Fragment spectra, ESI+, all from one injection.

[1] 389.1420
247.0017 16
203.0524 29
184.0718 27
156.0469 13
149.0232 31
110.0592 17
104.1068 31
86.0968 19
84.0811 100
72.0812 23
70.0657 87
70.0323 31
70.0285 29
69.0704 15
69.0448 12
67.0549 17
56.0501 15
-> Small ions: 104.1068 C5H14NO+, 86.0968 C5H12N+, 84.0811 C5H10N+, 72.0812 C4H10N+, 70.0657 C4H8N+, 70.0285 C3H4NO+, 69.0704 C5H9+, 69.0448 C3H5N2+, 67.0549 C5H7+, 56.0501 C3H6N+. Commonly read as 104.1068 (choline), 84.0811 (lysine or pipecolate immonium), 70.0657 (proline immonium), though other structures fit. RT 3.2 min.

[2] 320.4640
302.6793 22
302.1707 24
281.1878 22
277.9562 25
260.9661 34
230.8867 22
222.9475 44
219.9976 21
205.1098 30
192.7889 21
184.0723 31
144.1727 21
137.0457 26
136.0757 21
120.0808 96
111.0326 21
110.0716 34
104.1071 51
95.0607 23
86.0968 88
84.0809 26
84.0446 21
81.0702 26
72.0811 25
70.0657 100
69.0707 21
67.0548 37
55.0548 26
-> Small ions: 104.1071 C5H14NO+, 95.0607 C5H7N2+, 86.0968 C5H12N+, 84.0809 C5H10N+, 84.0446 C4H6NO+, 81.0702 C6H9+, 72.0811 C4H10N+, 70.0657 C4H8N+, 69.0707 C5H9+, 67.0548 C5H7+, 55.0548 C4H7+. Commonly read as 104.1071 (choline), 84.0809 (lysine or pipecolate immonium), 84.0446 (glutamate or glutamine fragment), though other structures fit. RT 3.2 min.

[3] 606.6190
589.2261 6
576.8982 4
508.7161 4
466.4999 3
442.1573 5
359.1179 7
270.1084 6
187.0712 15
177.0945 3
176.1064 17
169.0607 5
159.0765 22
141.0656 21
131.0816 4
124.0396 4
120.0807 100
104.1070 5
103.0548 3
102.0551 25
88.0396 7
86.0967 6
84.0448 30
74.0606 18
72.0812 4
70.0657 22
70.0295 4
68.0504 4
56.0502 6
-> Tentative formulas, best first: C40H80NO2+ 0.36. Small ions: 102.0551 C4H8NO2+, 88.0396 C3H6NO2+, 86.0967 C5H12N+, 84.0448 C4H6NO+, 74.0606 C3H8NO+, 70.0657 C4H8N+, 56.0502 C3H6N+. Commonly read as 84.0448 (glutamate or glutamine fragment), 70.0657 (proline immonium), though other structures fit. RT 3.2 min.

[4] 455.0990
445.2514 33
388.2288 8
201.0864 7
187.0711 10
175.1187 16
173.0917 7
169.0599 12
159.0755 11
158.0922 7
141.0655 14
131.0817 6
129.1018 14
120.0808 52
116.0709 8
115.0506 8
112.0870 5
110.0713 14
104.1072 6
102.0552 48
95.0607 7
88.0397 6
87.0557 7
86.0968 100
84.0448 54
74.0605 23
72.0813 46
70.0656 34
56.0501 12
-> Small ions: 116.0709 C5H10NO2+, 104.1072 C5H14NO+, 102.0552 C4H8NO2+, 95.0607 C5H7N2+, 88.0397 C3H6NO2+, 87.0557 C3H7N2O+, 86.0968 C5H12N+, 84.0448 C4H6NO+, 74.0605 C3H8NO+, 72.0813 C4H10N+, 70.0656 C4H8N+, 56.0501 C3H6N+. Commonly read as 84.0448 (glutamate or glutamine fragment), 70.0656 (proline immonium), though other structures fit. RT 3.2 min.

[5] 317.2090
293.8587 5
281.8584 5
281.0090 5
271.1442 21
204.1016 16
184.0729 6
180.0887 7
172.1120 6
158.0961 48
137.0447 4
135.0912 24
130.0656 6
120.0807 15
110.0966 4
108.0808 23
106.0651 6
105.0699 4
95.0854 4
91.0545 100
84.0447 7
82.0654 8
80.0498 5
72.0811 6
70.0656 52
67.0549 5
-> Small ions: 91.0545 C7H7+, 84.0447 C4H6NO+, 82.0654 C5H8N+, 80.0498 C5H6N+, 72.0811 C4H10N+, 70.0656 C4H8N+, 67.0549 C5H7+. Commonly read as 91.0545 (benzyl or tropylium), 70.0656 (proline immonium), though other structures fit. RT 3.2 min.

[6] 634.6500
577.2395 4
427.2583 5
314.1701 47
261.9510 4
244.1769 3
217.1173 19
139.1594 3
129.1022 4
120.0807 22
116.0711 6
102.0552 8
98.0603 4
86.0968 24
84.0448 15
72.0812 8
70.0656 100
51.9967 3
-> Small ions: 116.0711 C5H10NO2+, 102.0552 C4H8NO2+, 86.0968 C5H12N+, 84.0448 C4H6NO+, 72.0812 C4H10N+, 70.0656 C4H8N+. Commonly read as 86.0968 (leucine or isoleucine immonium), 70.0656 (proline immonium), though other structures fit. RT 3.3 min.

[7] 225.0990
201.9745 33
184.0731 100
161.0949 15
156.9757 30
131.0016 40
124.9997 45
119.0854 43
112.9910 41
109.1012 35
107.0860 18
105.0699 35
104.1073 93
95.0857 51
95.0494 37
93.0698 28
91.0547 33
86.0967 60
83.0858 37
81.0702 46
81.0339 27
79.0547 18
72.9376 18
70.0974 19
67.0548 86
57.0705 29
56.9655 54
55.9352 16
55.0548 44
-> Tentative formulas, best first: C9H13N4O3+ 0.26. Small ions: 107.0860 C8H11+, 104.1073 C5H14NO+, 95.0857 C7H11+, 91.0547 C7H7+, 86.0967 C5H12N+, 83.0858 C6H11+, 81.0702 C6H9+, 79.0547 C6H7+, 67.0548 C5H7+, 57.0705 C4H9+, 55.0548 C4H7+. Commonly read as 104.1073 (choline), 91.0547 (benzyl or tropylium), though other structures fit. RT 3.3 min.

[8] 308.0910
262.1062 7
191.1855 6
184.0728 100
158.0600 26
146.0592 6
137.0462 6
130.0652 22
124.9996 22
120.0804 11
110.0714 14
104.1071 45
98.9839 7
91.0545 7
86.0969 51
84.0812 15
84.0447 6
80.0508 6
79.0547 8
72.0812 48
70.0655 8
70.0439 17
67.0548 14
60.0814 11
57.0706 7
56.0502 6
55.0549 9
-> Tentative formulas, best first: C10H18N3O6S+ 0.20. Small ions: 104.1071 C5H14NO+, 91.0545 C7H7+, 86.0969 C5H12N+, 84.0812 C5H10N+, 84.0447 C4H6NO+, 80.0508 C5H6N+, 79.0547 C6H7+, 72.0812 C4H10N+, 70.0655 C4H8N+, 67.0548 C5H7+, 60.0814 C3H10N+, 57.0706 C4H9+, 56.0502 C3H6N+, 55.0549 C4H7+. Commonly read as 104.1071 (choline), 84.0812 (lysine or pipecolate immonium), though other structures fit. RT 3.3 min.

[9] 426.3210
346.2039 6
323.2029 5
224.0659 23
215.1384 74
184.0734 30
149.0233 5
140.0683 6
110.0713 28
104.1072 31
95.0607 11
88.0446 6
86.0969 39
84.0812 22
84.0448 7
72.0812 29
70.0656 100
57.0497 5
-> Small ions: 104.1072 C5H14NO+, 95.0607 C5H7N2+, 86.0969 C5H12N+, 84.0812 C5H10N+, 84.0448 C4H6NO+, 72.0812 C4H10N+, 70.0656 C4H8N+. Commonly read as 104.1072 (choline), 84.0812 (lysine or pipecolate immonium), 70.0656 (proline immonium), though other structures fit. RT 3.3 min.

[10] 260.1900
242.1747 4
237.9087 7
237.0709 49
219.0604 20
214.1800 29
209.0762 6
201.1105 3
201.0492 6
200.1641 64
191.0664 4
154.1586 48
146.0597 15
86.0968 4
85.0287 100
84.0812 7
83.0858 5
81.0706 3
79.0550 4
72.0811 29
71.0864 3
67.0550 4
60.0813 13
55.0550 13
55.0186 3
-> Small ions: 154.1586 C10H20N+, 84.0812 C5H10N+, 83.0858 C6H11+, 72.0811 C4H10N+, 60.0813 C3H10N+, 55.0550 C4H7+. RT 3.3 min.

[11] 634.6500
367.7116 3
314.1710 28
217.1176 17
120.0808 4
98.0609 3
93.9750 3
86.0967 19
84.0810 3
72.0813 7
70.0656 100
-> Tentative formulas, best first: C42H84NO2+ 0.50. If C42H84NO2+: fragment formulas: 120.0808 C8H10N+, 86.0967 C5H12N+, 72.0813 C4H10N+, 70.0656 C4H8N+. RT 3.3 min.

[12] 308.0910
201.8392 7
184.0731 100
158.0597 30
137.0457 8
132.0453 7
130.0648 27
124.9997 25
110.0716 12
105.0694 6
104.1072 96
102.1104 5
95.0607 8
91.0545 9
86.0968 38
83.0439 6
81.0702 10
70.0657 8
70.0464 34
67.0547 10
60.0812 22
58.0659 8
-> Tentative formulas, best first: C10H18N3O6S+ 0.14. Small ions: 104.1072 C5H14NO+, 95.0607 C5H7N2+, 91.0545 C7H7+, 86.0968 C5H12N+, 81.0702 C6H9+, 70.0657 C4H8N+, 67.0547 C5H7+, 60.0812 C3H10N+, 58.0659 C3H8N+. Commonly read as 104.1072 (choline), though other structures fit. RT 3.3 min.

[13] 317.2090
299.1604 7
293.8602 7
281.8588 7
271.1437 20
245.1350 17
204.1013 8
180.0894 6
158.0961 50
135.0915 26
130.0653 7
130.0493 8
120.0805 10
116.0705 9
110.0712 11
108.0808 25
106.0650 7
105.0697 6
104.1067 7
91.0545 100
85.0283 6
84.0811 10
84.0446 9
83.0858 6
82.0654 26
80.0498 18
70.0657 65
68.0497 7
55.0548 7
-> Small ions: 116.0705 C5H10NO2+, 104.1067 C5H14NO+, 91.0545 C7H7+, 84.0811 C5H10N+, 84.0446 C4H6NO+, 83.0858 C6H11+, 82.0654 C5H8N+, 80.0498 C5H6N+, 70.0657 C4H8N+, 68.0497 C4H6N+, 55.0548 C4H7+. Commonly read as 91.0545 (benzyl or tropylium), 70.0657 (proline immonium), though other structures fit. RT 3.3 min.

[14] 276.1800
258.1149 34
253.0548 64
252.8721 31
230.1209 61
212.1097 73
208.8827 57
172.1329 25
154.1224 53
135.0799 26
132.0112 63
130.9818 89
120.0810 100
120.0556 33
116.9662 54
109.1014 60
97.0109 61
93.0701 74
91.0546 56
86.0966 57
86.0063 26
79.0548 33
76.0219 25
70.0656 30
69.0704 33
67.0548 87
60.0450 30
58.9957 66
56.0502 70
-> Small ions: 120.0810 C8H10N+, 109.1014 C8H13+, 93.0701 C7H9+, 91.0546 C7H7+, 86.0966 C5H12N+, 79.0548 C6H7+, 70.0656 C4H8N+, 69.0704 C5H9+, 67.0548 C5H7+, 60.0450 C2H6NO+, 56.0502 C3H6N+. Commonly read as 120.0810 (phenylalanine immonium), 91.0546 (benzyl or tropylium), 86.0966 (leucine or isoleucine immonium), though other structures fit. RT 3.3 min.

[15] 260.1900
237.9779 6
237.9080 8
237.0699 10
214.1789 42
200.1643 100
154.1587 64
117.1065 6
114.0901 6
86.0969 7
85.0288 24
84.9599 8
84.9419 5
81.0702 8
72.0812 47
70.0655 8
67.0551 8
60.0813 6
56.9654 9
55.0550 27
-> Small ions: 154.1587 C10H20N+, 86.0969 C5H12N+, 81.0702 C6H9+, 72.0812 C4H10N+, 70.0655 C4H8N+, 67.0551 C5H7+, 60.0813 C3H10N+, 55.0550 C4H7+. RT 3.3 min.

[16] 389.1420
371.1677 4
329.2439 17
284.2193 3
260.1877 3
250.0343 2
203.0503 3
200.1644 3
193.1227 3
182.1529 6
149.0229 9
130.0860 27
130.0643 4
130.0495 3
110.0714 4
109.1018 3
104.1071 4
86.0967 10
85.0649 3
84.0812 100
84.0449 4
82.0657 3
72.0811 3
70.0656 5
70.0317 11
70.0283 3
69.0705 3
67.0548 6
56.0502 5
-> Small ions: 86.0967 C5H12N+, 84.0812 C5H10N+, 67.0548 C5H7+. Commonly read as 84.0812 (lysine or pipecolate immonium), though other structures fit. RT 3.3 min.

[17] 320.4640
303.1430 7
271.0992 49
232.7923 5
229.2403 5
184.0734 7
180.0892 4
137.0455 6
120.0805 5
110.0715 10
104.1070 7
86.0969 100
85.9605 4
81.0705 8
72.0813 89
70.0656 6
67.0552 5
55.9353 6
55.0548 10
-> Small ions: 104.1070 C5H14NO+, 86.0969 C5H12N+, 81.0705 C6H9+, 72.0813 C4H10N+, 70.0656 C4H8N+, 67.0552 C5H7+, 55.0548 C4H7+. RT 3.3 min.

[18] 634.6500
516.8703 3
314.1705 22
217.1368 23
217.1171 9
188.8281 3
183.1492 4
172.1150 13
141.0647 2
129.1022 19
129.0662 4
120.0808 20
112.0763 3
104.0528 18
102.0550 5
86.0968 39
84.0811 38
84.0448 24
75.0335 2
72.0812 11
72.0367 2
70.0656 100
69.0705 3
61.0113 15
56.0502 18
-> Tentative formulas, best first: C42H84NO2+ 0.52. If C42H84NO2+: main product ions: 120.0808 C8H10N+, 102.0550 C4H8NO2+, 86.0968 C5H12N+, 84.0811 C5H10N+, 84.0448 C4H6NO+, 72.0812 C4H10N+, 70.0656 C4H8N+, 56.0502 C3H6N+. RT 3.3 min.

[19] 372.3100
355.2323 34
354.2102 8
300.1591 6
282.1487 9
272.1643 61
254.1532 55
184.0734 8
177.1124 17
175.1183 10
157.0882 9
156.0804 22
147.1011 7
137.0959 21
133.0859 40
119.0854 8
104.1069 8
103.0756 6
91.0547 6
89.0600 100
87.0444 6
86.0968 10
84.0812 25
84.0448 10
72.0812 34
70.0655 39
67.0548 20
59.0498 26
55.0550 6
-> Small ions: 104.1069 C5H14NO+, 91.0547 C7H7+, 89.0600 C4H9O2+, 87.0444 C4H7O2+, 86.0968 C5H12N+, 84.0812 C5H10N+, 84.0448 C4H6NO+, 72.0812 C4H10N+, 70.0655 C4H8N+, 67.0548 C5H7+, 59.0498 C3H7O+, 55.0550 C4H7+. Commonly read as 89.0600 (polyethylene glycol unit), 84.0812 (lysine or pipecolate immonium), 70.0655 (proline immonium), though other structures fit. RT 3.3 min.

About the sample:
Organism or sample type: Papio
Mass spectrometer: Q Exactive
Preparation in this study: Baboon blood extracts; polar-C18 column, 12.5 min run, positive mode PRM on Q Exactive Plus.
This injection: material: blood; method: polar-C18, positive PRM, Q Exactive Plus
Dataset: Massive UTEP BB Pos PRM 04192019
